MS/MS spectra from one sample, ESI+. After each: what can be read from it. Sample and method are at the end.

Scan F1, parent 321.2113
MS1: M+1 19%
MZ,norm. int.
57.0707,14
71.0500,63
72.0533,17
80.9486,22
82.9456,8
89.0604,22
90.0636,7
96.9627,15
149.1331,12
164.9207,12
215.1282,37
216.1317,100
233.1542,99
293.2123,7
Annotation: Composition C15H30NO6+; not identified further. The selected precursor is its M+1 isotope peak. Elutes at 1.5 min. CE 27.5.

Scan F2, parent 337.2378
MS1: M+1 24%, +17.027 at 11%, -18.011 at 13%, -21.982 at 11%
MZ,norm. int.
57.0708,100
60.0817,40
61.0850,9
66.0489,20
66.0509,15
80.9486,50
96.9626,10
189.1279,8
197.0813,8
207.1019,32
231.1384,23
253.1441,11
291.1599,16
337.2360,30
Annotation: Best ion formula, uncertain: C20H33O4+. This spectrum alone may not be enough to confirm it. Elutes at 1.5 min. CE 27.5.

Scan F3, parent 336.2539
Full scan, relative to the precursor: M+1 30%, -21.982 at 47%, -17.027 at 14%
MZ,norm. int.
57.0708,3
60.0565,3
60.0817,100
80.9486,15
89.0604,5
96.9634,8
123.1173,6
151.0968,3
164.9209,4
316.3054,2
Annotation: Best ion formula, uncertain: C20H34NO3+. Confidence 0.78. Elutes at 1.5 min. CE 27.5.
Assigned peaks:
  m/z 60.0817 C3H10N+

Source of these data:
Sample origin: Homo sapiens
Acquired on: Thermo Q Exactive Orbitrap
Clinical group: healthy
Material: adipose tissue
Extract: hexane phase (neutral lipids)
Run details: chromatography: Reversed phase; Thermo Accucore C18 (150 x 2.1mm,2.6um); sample source: Gluteal WAT; extraction phase: HEX
Dataset: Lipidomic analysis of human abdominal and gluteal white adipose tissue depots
